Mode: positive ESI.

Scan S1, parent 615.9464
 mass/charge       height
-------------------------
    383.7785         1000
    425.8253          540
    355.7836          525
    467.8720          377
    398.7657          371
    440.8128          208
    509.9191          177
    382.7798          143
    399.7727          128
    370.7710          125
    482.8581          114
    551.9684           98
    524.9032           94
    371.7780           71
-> Reads as inorganic or metal-containing ion. Confidence 0.80. Retention time: 40.0 min.

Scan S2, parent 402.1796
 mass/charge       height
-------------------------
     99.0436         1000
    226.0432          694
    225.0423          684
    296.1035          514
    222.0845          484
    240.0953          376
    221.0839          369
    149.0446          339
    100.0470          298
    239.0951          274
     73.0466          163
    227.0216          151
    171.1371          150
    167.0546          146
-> Small ions: 171.1371 C10H19O2+, 99.0436 C5H7O2+. No confident formula. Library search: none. Retention time: 40.0 min.

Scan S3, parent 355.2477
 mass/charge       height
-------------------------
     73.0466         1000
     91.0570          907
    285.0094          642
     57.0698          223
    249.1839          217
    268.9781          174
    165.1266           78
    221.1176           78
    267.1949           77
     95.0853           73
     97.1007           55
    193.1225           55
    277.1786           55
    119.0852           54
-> Reads as siloxane background ion. Confidence 0.95. Retention time: 40.0 min.

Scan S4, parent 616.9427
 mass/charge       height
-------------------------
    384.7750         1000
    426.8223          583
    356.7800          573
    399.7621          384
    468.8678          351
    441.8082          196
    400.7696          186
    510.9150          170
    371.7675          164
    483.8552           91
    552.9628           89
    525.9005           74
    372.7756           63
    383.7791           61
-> Reads as inorganic or metal-containing ion. Confidence 0.80. Retention time: 40.0 min.

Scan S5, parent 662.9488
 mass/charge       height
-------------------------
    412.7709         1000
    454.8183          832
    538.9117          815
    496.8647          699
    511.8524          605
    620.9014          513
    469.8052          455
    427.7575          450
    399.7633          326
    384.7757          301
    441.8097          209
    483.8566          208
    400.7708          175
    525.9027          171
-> Reads as inorganic or metal-containing ion. Confidence 0.80. Retention time: 40.1 min.

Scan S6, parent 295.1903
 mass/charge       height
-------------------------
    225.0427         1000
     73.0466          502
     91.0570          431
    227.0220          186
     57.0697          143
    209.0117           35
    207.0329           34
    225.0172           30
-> Reads as siloxane background ion. Confidence 0.95. Retention time: 40.1 min.

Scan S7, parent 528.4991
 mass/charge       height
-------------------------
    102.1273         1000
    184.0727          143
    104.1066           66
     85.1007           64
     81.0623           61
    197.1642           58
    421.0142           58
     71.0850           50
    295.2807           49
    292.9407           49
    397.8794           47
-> Tentative composition C32H66NO4+. This spectrum alone may not be enough to confirm it. Confidence 0.61. Retention time: 40.1 min.
Assigned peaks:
85.1007: C6H13+
71.0850: C5H11+

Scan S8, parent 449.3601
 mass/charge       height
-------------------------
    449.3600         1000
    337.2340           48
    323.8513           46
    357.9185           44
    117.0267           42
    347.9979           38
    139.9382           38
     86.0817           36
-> Composition C26H50NaO4+; not identified further. This ion alone may not settle the call. Retention time: 40.2 min.

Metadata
Species: Homo sapiens
Mass spectrometer: Orbitrap Eclipse
Material: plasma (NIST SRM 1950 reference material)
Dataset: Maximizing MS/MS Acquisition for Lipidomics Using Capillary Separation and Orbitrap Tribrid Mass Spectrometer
